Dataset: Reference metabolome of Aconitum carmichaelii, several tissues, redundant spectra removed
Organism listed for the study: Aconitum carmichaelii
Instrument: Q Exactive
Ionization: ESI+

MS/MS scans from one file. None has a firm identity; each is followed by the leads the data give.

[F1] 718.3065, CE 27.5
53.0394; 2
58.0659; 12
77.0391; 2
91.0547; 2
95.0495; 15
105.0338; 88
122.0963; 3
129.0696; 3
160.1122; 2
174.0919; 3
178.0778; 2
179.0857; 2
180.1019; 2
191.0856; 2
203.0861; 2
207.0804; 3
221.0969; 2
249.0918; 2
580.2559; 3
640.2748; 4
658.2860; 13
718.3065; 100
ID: Best ion formula, uncertain: C36H48NO14+.
Peak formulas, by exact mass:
- 718.3065 C36H48NO14+ precursor
- 658.2860 C34H44NO12+ (C2H4O2 lost)
- 640.2748 C34H42NO11+ (C2H6O3 lost)
- 105.0338 C7H5O+
- 95.0495 C6H7O+
- 58.0659 C3H8N+

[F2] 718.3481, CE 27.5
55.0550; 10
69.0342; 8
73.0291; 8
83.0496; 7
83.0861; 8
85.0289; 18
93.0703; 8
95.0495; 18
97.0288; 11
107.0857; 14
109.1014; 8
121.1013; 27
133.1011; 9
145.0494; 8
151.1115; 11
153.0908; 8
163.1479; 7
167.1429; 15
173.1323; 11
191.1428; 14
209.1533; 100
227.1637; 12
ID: C30H56NO18+; most likely C30H52O18 as [M+NH4]+. No structure assigned.
Peak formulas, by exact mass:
- 227.1637 C13H23O3+
- 209.1533 C13H21O2+
- 191.1428 C13H19O+
- 173.1323 C13H17+
- 167.1429 C11H19O+
- 163.1479 C12H19+
- 153.0908 C9H13O2+
- 151.1115 C10H15O+
- 145.0494 C6H9O4+
- 133.1011 C10H13+
- 121.1013 C9H13+
- 109.1014 C8H13+
- 107.0857 C8H11+
- 97.0288 C5H5O2+
- 95.0495 C6H7O+
- 93.0703 C7H9+
- 85.0289 C4H5O2+
- 83.0861 C6H11+
- 83.0496 C5H7O+
- 73.0291 C3H5O2+
- 69.0342 C4H5O+
- 55.0550 C4H7+

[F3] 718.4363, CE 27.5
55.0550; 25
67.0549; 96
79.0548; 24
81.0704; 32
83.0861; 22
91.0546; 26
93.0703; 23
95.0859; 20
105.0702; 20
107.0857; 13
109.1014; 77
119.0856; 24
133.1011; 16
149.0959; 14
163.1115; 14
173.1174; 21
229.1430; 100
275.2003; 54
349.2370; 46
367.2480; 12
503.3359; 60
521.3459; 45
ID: C36H64NO13+; most likely C36H60O13 as [M+NH4]+. No structure assigned.
Peak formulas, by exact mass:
- 521.3459 C30H49O7+ (C6H15NO6 lost)
- 367.2480 C21H35O5+
- 349.2370 C21H33O4+
- 275.2003 C18H27O2+
- 229.1430 C12H21O4+
- 173.1174 C9H17O3+
- 163.1115 C11H15O+
- 149.0959 C10H13O+
- 133.1011 C10H13+
- 119.0856 C9H11+
- 109.1014 C8H13+
- 107.0857 C8H11+
- 105.0702 C8H9+
- 95.0859 C7H11+
- 93.0703 C7H9+
- 91.0546 C7H7+
- 83.0861 C6H11+
- 81.0704 C6H9+
- 79.0548 C6H7+
- 67.0549 C5H7+
- 55.0550 C4H7+

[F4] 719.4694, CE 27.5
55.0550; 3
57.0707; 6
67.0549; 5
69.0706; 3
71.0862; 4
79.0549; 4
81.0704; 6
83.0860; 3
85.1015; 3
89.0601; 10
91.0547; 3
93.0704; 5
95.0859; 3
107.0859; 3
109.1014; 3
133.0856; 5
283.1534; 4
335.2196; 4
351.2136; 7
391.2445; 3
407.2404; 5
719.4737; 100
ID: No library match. Formula candidates: C39H68NaO10+ (score 0.08, explains 94%). Fragments with one fitting formula: 109.1014 C8H13+, 107.0859 C8H11+, 95.0859 C7H11+, 93.0704 C7H9+, 91.0547 C7H7+, 89.0601 C4H9O2+, 85.1015 C6H13+, 83.0860 C6H11+, 81.0704 C6H9+, 79.0549 C6H7+, 71.0862 C5H11+, 69.0706 C5H9+, 67.0549 C5H7+, 55.0550 C4H7+. Commonly read as 91.0547 (benzyl or tropylium), 89.0601 (polyethylene glycol unit), though other structures fit.

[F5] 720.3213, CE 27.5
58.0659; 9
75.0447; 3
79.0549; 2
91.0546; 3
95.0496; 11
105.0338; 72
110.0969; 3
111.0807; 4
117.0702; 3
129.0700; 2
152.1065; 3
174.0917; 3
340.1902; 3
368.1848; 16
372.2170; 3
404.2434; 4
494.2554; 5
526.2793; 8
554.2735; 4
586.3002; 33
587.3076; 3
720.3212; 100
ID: C36H50NO14+; most likely C36H49NO14 as [M+H]+. No structure assigned.
Peak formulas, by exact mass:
- 720.3212 C36H50NO14+ precursor
- 586.3002 C32H44NO9+ (C4H6O5 lost)
- 554.2735 C31H40NO8+ (C5H10O6 lost)
- 526.2793 C30H40NO7+ (C6H10O7 lost)
- 494.2554 C29H36NO6+
- 404.2434 C23H34NO5+
- 372.2170 C22H30NO4+
- 368.1848 C22H26NO4+
- 340.1902 C21H26NO3+
- 174.0917 C11H12NO+
- 152.1065 C9H14NO+
- 117.0702 C9H9+
- 111.0807 C7H11O+
- 105.0338 C7H5O+
- 95.0496 C6H7O+
- 91.0546 C7H7+
- 58.0659 C3H8N+

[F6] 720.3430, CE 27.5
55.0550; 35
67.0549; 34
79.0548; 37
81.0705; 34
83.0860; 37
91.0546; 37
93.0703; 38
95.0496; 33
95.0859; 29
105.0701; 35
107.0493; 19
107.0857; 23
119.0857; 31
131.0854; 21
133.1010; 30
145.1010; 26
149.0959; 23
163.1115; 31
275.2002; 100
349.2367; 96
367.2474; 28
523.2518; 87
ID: C33H54NO16+; most likely C33H50O16 as [M+NH4]+. No structure assigned.
Peak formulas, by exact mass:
- 367.2474 C21H35O5+
- 349.2367 C21H33O4+
- 275.2002 C18H27O2+
- 163.1115 C11H15O+
- 149.0959 C10H13O+
- 145.1010 C11H13+
- 133.1010 C10H13+
- 131.0854 C10H11+
- 119.0857 C9H11+
- 107.0857 C8H11+
- 107.0493 C7H7O+
- 105.0701 C8H9+
- 95.0859 C7H11+
- 95.0496 C6H7O+
- 93.0703 C7H9+
- 91.0546 C7H7+
- 83.0860 C6H11+
- 81.0705 C6H9+
- 79.0548 C6H7+
- 67.0549 C5H7+
- 55.0550 C4H7+

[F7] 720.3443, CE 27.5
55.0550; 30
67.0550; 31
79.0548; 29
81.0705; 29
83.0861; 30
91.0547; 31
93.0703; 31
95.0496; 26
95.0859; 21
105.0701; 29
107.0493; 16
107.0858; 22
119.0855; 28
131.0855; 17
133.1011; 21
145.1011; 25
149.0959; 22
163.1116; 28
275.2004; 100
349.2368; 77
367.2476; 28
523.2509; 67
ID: C33H54NO16+; most likely C33H50O16 as [M+NH4]+. No structure assigned.
Peak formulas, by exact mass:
- 367.2476 C21H35O5+
- 349.2368 C21H33O4+
- 275.2004 C18H27O2+
- 163.1116 C11H15O+
- 149.0959 C10H13O+
- 145.1011 C11H13+
- 133.1011 C10H13+
- 131.0855 C10H11+
- 119.0855 C9H11+
- 107.0858 C8H11+
- 107.0493 C7H7O+
- 105.0701 C8H9+
- 95.0859 C7H11+
- 95.0496 C6H7O+
- 93.0703 C7H9+
- 91.0547 C7H7+
- 83.0861 C6H11+
- 81.0705 C6H9+
- 79.0548 C6H7+
- 67.0550 C5H7+
- 55.0550 C4H7+

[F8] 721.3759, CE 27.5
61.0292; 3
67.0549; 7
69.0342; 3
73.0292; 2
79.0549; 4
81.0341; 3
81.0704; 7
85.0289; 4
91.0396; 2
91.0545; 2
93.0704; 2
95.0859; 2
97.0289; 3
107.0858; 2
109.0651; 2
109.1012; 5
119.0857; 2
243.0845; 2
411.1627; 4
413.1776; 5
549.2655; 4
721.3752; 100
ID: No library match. Formula candidates: C36H58NaO13+ (score 0.27, explains 100%); C33H57N2O15+ (score 0.14, explains 100%). Fragments with one fitting formula: 119.0857 C9H11+, 109.1012 C8H13+, 109.0651 C7H9O+, 107.0858 C8H11+, 97.0289 C5H5O2+, 95.0859 C7H11+, 93.0704 C7H9+, 91.0545 C7H7+, 91.0396 C3H7O3+, 85.0289 C4H5O2+, 81.0704 C6H9+, 81.0341 C5H5O+, 79.0549 C6H7+, 73.0292 C3H5O2+, 69.0342 C4H5O+, 67.0549 C5H7+, 61.0292 C2H5O2+. Commonly read as 91.0545 (benzyl or tropylium), though other structures fit.

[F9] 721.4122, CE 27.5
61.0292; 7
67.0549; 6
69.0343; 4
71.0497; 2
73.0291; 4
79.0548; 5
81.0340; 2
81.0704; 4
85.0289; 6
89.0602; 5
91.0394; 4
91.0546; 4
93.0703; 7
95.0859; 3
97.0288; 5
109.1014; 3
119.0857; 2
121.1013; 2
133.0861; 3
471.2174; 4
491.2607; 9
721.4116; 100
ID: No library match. Formula: undetermined. Fragments with one fitting formula: 133.0861 C6H13O3+, 121.1013 C9H13+, 119.0857 C9H11+, 109.1014 C8H13+, 97.0288 C5H5O2+, 95.0859 C7H11+, 93.0703 C7H9+, 91.0546 C7H7+, 91.0394 C3H7O3+, 89.0602 C4H9O2+, 85.0289 C4H5O2+, 81.0704 C6H9+, 81.0340 C5H5O+, 79.0548 C6H7+, 73.0291 C3H5O2+, 71.0497 C4H7O+, 69.0343 C4H5O+, 67.0549 C5H7+, 61.0292 C2H5O2+. Commonly read as 133.0861 (polyethylene glycol unit), 91.0546 (benzyl or tropylium), 89.0602 (polyethylene glycol unit), though other structures fit.

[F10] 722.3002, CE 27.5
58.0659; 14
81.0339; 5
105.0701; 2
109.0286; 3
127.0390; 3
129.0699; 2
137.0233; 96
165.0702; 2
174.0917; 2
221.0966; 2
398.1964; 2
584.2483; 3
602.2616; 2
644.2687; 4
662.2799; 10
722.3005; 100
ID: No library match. Formula candidates: C35H48NO15+ (score 0.48, explains 100%). Losses from the precursor: C2H4O2 to 662.2799. Fragments with one fitting formula: 58.0659 C3H8N+.

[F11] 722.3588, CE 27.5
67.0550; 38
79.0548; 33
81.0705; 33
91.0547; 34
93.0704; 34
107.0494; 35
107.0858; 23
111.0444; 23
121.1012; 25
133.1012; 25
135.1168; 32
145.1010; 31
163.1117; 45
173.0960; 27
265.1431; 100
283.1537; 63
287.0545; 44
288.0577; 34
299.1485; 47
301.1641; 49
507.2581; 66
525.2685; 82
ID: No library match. Formula candidates: C33H56NO16+ (score 0.77, explains 94%). The first would be C33H52O16 as [M+NH4]+. If C33H56NO16+: peaks explained: 525.2685 C27H41O10+, 301.1641 C15H25O6+, 299.1485 C15H23O6+, 287.0545 C15H11O6+, 283.1537 C15H23O5+, 265.1431 C15H21O4+, 173.0960 C12H13O+, 163.1117 C11H15O+, 145.1010 C11H13+, 135.1168 C10H15+, 133.1012 C10H13+, 121.1012 C9H13+, 111.0444 C6H7O2+, 107.0858 C8H11+, 107.0494 C7H7O+, 93.0704 C7H9+, 91.0547 C7H7+, 81.0705 C6H9+, 79.0548 C6H7+, 67.0550 C5H7+.

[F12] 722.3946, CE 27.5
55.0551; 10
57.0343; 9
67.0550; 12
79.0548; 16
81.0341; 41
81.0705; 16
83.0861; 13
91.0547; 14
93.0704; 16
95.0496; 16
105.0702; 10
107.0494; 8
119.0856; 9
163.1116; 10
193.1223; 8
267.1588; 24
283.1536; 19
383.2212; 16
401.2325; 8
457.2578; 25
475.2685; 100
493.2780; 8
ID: Best ion formula, uncertain: C34H60NO15+.
Peak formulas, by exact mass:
- 383.2212 C24H31O4+
- 283.1536 C15H23O5+
- 267.1588 C15H23O4+
- 193.1223 C12H17O2+
- 163.1116 C11H15O+
- 119.0856 C9H11+
- 107.0494 C7H7O+
- 105.0702 C8H9+
- 95.0496 C6H7O+
- 93.0704 C7H9+
- 91.0547 C7H7+
- 83.0861 C6H11+
- 81.0705 C6H9+
- 81.0341 C5H5O+
- 79.0548 C6H7+
- 67.0550 C5H7+
- 57.0343 C3H5O+
- 55.0551 C4H7+

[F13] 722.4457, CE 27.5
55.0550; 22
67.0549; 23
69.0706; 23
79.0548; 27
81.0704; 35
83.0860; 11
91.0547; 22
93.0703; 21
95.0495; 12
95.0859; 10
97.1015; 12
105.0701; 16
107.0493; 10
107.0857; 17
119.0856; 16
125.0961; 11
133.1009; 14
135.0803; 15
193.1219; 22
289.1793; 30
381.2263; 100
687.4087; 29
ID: Best ion formula, uncertain: C39H64NO11+.
Peak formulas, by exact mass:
- 687.4087 C39H59O10+ (H2O + NH3 lost)
- 381.2263 C21H33O6+
- 289.1793 C18H25O3+
- 193.1219 C12H17O2+
- 135.0803 C9H11O+
- 133.1009 C10H13+
- 125.0961 C8H13O+
- 119.0856 C9H11+
- 107.0857 C8H11+
- 107.0493 C7H7O+
- 105.0701 C8H9+
- 97.1015 C7H13+
- 95.0859 C7H11+
- 95.0495 C6H7O+
- 93.0703 C7H9+
- 91.0547 C7H7+
- 83.0860 C6H11+
- 81.0704 C6H9+
- 79.0548 C6H7+
- 69.0706 C5H9+
- 67.0549 C5H7+
- 55.0550 C4H7+

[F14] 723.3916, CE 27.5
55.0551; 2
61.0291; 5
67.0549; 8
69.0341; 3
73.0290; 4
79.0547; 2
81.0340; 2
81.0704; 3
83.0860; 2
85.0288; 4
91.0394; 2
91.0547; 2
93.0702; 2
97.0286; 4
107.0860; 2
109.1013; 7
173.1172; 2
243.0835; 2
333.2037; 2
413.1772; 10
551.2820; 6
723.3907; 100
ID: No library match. Formula candidates: C36H60NaO13+ (score 0.25, explains 96%). Fragments with one fitting formula: 109.1013 C8H13+, 107.0860 C8H11+, 97.0286 C5H5O2+, 93.0702 C7H9+, 91.0547 C7H7+, 91.0394 C3H7O3+, 85.0288 C4H5O2+, 83.0860 C6H11+, 81.0704 C6H9+, 81.0340 C5H5O+, 79.0547 C6H7+, 73.0290 C3H5O2+, 69.0341 C4H5O+, 67.0549 C5H7+, 61.0291 C2H5O2+. Commonly read as 91.0547 (benzyl or tropylium), though other structures fit.

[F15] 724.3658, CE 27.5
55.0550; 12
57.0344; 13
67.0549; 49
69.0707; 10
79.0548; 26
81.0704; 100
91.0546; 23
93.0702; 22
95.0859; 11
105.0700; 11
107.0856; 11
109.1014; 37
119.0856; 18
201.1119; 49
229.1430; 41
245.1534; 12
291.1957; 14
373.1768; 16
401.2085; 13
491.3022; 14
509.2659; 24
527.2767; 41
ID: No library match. Formula: undetermined. Fragments with one fitting formula: 119.0856 C9H11+, 109.1014 C8H13+, 107.0856 C8H11+, 105.0700 C8H9+, 95.0859 C7H11+, 93.0702 C7H9+, 91.0546 C7H7+, 81.0704 C6H9+, 79.0548 C6H7+, 69.0707 C5H9+, 67.0549 C5H7+, 55.0550 C4H7+. Commonly read as 91.0546 (benzyl or tropylium), though other structures fit.

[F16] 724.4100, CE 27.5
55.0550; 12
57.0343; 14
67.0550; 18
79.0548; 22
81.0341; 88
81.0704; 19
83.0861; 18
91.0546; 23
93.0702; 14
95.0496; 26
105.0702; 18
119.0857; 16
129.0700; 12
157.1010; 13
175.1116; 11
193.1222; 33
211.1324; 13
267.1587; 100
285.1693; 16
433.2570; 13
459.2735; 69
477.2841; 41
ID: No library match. Formula: undetermined. Fragments with one fitting formula: 157.1010 C12H13+, 129.0700 C10H9+, 119.0857 C9H11+, 105.0702 C8H9+, 95.0496 C6H7O+, 93.0702 C7H9+, 91.0546 C7H7+, 83.0861 C6H11+, 81.0704 C6H9+, 81.0341 C5H5O+, 79.0548 C6H7+, 67.0550 C5H7+, 55.0550 C4H7+. Commonly read as 91.0546 (benzyl or tropylium), though other structures fit.

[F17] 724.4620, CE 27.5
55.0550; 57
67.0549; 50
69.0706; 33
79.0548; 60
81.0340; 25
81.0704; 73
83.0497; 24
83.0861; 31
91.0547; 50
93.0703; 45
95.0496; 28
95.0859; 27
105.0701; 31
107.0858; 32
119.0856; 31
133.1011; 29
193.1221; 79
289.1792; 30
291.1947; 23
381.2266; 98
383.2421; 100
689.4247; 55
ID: C39H66NO11+; most likely C39H62O11 as [M+NH4]+. No structure assigned.
Peak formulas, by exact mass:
- 689.4247 C39H61O10+ (H2O + NH3 lost)
- 383.2421 C21H35O6+
- 381.2266 C21H33O6+
- 291.1947 C18H27O3+
- 289.1792 C18H25O3+
- 193.1221 C12H17O2+
- 133.1011 C10H13+
- 119.0856 C9H11+
- 107.0858 C8H11+
- 105.0701 C8H9+
- 95.0859 C7H11+
- 95.0496 C6H7O+
- 93.0703 C7H9+
- 91.0547 C7H7+
- 83.0861 C6H11+
- 83.0497 C5H7O+
- 81.0704 C6H9+
- 81.0340 C5H5O+
- 79.0548 C6H7+
- 69.0706 C5H9+
- 67.0549 C5H7+
- 55.0550 C4H7+

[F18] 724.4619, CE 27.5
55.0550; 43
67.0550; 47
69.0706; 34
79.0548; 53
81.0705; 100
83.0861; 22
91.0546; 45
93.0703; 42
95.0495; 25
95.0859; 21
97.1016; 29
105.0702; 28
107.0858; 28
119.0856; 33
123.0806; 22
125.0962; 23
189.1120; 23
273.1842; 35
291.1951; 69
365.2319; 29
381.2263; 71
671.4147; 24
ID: C39H66NO11+; most likely C39H62O11 as [M+NH4]+. No structure assigned.
Peak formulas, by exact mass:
- 671.4147 C39H59O9+ (2 H2O + NH3 lost)
- 381.2263 C21H33O6+
- 365.2319 C21H33O5+
- 291.1951 C18H27O3+
- 273.1842 C18H25O2+
- 189.1120 C9H17O4+
- 125.0962 C8H13O+
- 123.0806 C8H11O+
- 119.0856 C9H11+
- 107.0858 C8H11+
- 105.0702 C8H9+
- 97.1016 C7H13+
- 95.0859 C7H11+
- 95.0495 C6H7O+
- 93.0703 C7H9+
- 91.0546 C7H7+
- 83.0861 C6H11+
- 81.0705 C6H9+
- 79.0548 C6H7+
- 69.0706 C5H9+
- 67.0550 C5H7+
- 55.0550 C4H7+

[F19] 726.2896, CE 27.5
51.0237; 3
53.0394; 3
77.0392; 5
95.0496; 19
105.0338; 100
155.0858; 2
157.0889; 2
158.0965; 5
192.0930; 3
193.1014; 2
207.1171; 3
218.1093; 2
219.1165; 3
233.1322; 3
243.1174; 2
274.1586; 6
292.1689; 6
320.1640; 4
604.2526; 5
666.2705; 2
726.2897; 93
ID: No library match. Formula candidates: C41H44NO11+ (score 0.32, explains 96%). Fragments with one fitting formula: 95.0496 C6H7O+, 77.0392 C6H5+.

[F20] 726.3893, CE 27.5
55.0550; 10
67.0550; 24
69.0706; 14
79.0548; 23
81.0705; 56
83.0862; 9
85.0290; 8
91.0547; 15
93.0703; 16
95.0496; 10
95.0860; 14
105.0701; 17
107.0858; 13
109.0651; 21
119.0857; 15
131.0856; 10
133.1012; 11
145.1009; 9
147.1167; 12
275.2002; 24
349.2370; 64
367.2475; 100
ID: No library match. Formula candidates: C33H60NO16+ (score 0.77, explains 97%). The first would be C33H56O16 as [M+NH4]+. If C33H60NO16+: peaks explained: 367.2475 C21H35O5+, 349.2370 C21H33O4+, 275.2002 C18H27O2+, 147.1167 C11H15+, 145.1009 C11H13+, 133.1012 C10H13+, 131.0856 C10H11+, 119.0857 C9H11+, 109.0651 C7H9O+, 107.0858 C8H11+, 105.0701 C8H9+, 95.0860 C7H11+, 95.0496 C6H7O+, 93.0703 C7H9+, 91.0547 C7H7+, 85.0290 C4H5O2+, 83.0862 C6H11+, 81.0705 C6H9+, 79.0548 C6H7+, 69.0706 C5H9+, 67.0550 C5H7+, 55.0550 C4H7+.

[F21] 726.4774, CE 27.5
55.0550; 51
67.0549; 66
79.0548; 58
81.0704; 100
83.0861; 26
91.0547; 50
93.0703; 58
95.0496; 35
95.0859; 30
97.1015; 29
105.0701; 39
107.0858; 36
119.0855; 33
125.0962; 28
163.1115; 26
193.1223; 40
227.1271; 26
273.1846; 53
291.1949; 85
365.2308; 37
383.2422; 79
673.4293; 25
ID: Best ion formula, uncertain: C39H68NO11+.
Peak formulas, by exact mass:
- 673.4293 C39H61O9+ (2 H2O + NH3 lost)
- 383.2422 C21H35O6+
- 291.1949 C18H27O3+
- 273.1846 C18H25O2+
- 227.1271 C12H19O4+
- 193.1223 C12H17O2+
- 163.1115 C11H15O+
- 125.0962 C8H13O+
- 119.0855 C9H11+
- 107.0858 C8H11+
- 105.0701 C8H9+
- 97.1015 C7H13+
- 95.0859 C7H11+
- 95.0496 C6H7O+
- 93.0703 C7H9+
- 91.0547 C7H7+
- 83.0861 C6H11+
- 81.0704 C6H9+
- 79.0548 C6H7+
- 67.0549 C5H7+
- 55.0550 C4H7+

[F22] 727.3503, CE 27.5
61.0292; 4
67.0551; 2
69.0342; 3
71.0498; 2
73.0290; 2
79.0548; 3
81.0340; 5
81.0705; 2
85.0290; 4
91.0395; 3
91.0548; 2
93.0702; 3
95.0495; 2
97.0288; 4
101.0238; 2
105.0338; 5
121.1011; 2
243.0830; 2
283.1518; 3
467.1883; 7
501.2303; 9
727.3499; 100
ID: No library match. Formula candidates: C34H56NaO15+ (score 0.12, explains 92%). Fragments with one fitting formula: 121.1011 C9H13+, 101.0238 C4H5O3+, 97.0288 C5H5O2+, 95.0495 C6H7O+, 93.0702 C7H9+, 91.0548 C7H7+, 91.0395 C3H7O3+, 85.0290 C4H5O2+, 81.0705 C6H9+, 81.0340 C5H5O+, 79.0548 C6H7+, 73.0290 C3H5O2+, 71.0498 C4H7O+, 69.0342 C4H5O+, 61.0292 C2H5O2+. Commonly read as 91.0548 (benzyl or tropylium), though other structures fit.
